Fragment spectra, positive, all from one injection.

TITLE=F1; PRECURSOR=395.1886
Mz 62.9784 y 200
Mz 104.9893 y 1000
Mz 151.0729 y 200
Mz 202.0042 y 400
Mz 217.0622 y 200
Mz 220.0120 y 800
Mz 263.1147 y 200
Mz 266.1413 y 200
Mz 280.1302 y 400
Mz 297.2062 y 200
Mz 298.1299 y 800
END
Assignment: The ion is C16H28N4NaO6+. Another ion of the same compound would help confirm this. It comes off at 6.7 min.

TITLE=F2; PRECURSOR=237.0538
Mz 89.0043 y 500 ann C3H5OS+
Mz 116.0174 y 1000 ann C4H6NOS+
END
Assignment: Ion formula probably C7H13N2O5S+. Another ion of the same compound would help confirm this. It comes off at 6.8 min.

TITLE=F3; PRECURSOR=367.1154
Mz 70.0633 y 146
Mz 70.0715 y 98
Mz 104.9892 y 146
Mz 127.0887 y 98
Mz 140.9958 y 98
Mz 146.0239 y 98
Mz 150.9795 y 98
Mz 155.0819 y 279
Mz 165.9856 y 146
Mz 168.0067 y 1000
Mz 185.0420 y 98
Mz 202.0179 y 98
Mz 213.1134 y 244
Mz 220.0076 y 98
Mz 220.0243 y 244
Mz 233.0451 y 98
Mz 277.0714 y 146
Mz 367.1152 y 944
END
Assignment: Formula candidates: C13H23N2O8S+ (82% of fragment height). It comes off at 6.7 min.

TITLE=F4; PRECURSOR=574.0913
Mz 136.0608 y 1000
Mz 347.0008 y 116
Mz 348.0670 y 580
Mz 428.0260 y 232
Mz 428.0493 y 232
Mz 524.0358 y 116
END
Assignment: Ion C16H26N5O14P2+, likely [M+H]+ of C16H25N5O14P2; structure open. Class: Purine nucleotides. The spectrum may be mixed. It comes off at 6.8 min.
Chance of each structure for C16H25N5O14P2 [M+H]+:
  CC1OC(OP(=O)(O)OP(=O)(O)OCC2OC(n3cnc4c(N)ncnc43)C(O)C2O)C(O)C(O)C1O 0.27
  CC(OP(=O)(OCC1OC(n2cnc3c(N)ncnc32)C(O)C1O)OP(=O)(O)O)C(O)C(O)C(O)C=O 0.05
  not listed 0.68

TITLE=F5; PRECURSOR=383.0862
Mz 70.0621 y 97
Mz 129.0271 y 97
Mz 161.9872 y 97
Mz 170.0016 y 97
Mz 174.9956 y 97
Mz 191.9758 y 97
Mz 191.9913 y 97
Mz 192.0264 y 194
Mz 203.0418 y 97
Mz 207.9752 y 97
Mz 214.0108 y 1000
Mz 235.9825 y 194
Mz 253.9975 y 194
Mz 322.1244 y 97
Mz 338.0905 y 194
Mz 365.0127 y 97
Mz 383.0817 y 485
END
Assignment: Formula candidates: C17H17F2N2O4S+ (85% of fragment height). It comes off at 6.7 min.

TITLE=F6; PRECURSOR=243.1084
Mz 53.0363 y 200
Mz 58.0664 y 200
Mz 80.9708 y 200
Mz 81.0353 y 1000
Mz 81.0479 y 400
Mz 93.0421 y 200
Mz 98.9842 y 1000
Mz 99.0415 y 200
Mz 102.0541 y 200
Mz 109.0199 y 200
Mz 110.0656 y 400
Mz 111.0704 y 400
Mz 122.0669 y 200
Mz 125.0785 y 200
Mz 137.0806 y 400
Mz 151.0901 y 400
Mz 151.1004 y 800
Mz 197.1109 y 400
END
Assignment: By mass alone: 102.0541 C4H8NO2+, 58.0664 C3H8N+. It comes off at 6.7 min.

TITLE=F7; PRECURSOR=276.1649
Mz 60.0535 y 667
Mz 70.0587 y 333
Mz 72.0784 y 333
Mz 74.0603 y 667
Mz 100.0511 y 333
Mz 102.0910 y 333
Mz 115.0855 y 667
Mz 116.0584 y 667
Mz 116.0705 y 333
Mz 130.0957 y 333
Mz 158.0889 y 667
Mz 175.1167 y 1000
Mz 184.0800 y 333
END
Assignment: Ion formula probably C10H22N5O4+. It comes off at 6.7 min.

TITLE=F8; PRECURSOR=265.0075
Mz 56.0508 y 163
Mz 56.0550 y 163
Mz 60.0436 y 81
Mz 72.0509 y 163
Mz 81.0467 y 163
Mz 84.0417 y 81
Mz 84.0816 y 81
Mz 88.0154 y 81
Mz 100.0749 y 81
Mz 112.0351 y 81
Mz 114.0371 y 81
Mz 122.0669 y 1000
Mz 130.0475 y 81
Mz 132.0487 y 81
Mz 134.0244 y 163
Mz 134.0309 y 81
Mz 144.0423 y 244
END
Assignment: By mass alone: 60.0436 C2H6NO+, 56.0508 C3H6N+. The spectrum may be mixed. It comes off at 6.7 min.

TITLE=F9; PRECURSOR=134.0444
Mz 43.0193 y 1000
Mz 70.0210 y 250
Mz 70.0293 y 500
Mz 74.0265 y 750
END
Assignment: The ion is C4H8NO4+. It comes off at 6.7 min.

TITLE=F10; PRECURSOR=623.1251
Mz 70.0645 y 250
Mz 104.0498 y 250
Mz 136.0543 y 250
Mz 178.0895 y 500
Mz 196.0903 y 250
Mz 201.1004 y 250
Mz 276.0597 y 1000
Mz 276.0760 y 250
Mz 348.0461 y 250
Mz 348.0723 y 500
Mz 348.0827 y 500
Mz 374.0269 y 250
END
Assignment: By mass alone: 104.0498 C7H6N+, 70.0645 C4H8N+. The spectrum may be mixed. It comes off at 6.8 min.

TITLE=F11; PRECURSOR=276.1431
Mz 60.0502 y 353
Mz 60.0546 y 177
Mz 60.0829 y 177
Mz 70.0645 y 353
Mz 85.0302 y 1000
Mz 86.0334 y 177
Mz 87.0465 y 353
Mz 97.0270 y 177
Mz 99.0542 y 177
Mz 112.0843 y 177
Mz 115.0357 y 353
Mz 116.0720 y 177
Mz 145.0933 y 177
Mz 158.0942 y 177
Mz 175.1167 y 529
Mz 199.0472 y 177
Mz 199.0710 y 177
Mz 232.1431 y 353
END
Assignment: Ion formula probably C12H22NO6+. Some main peaks are unassigned, so the spectrum may be mixed. It comes off at 6.8 min.

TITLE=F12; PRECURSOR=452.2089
Mz 227.0520 y 200
Mz 227.0668 y 200
Mz 337.1353 y 200 ann C14H22N2NaO6+
Mz 337.1508 y 600 ann C15H21N4O5+
Mz 337.1714 y 200
Mz 355.1603 y 1000
Mz 355.1868 y 600 ann C17H27N2O6+ loss of CH4N3NaO
Mz 434.1998 y 200 ann C18H29N5NaO6+ loss of H2O
END
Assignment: Ion C18H31N5NaO7+, likely [M+Na]+ of C18H31N5O7; structure open. Another ion of the same compound would help confirm this. It comes off at 6.8 min.

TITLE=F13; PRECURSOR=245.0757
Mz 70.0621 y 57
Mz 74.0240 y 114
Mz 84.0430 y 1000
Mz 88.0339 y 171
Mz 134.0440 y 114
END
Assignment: By mass alone: 74.0240 C2H4NO2+. It comes off at 6.8 min.

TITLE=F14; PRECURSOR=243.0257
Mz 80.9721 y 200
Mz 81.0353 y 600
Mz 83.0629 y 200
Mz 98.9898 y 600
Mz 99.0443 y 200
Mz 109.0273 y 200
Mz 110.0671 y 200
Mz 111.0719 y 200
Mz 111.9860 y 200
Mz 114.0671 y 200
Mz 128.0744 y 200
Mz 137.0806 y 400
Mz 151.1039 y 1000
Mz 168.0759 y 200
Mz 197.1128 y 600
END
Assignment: Ion formula probably C6H12O8P+. A better scan would help confirm this. Some main peaks are unassigned, so the spectrum may be mixed. It comes off at 6.7 min.

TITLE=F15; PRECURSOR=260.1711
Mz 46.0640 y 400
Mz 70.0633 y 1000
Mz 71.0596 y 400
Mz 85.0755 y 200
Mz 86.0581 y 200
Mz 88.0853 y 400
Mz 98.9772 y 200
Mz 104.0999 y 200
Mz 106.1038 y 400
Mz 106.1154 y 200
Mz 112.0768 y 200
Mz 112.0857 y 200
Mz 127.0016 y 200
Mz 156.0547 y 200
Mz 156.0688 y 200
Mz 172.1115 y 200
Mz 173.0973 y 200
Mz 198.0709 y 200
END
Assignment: By mass alone: 112.0768 C6H10NO+, 88.0853 C3H10N3+, 85.0755 C4H9N2+, 71.0596 C3H7N2+, 46.0640 C2H8N+. It comes off at 6.8 min.

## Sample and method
Species: Homo sapiens
Acquired on: ABI Sciex 6600 TripleTOF
Study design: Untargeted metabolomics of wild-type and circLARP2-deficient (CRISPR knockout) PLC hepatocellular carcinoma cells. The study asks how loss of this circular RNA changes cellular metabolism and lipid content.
Genotype: circLARP2 knockout
Strain: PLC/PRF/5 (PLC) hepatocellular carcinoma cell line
Material: Cultured cells
Sample: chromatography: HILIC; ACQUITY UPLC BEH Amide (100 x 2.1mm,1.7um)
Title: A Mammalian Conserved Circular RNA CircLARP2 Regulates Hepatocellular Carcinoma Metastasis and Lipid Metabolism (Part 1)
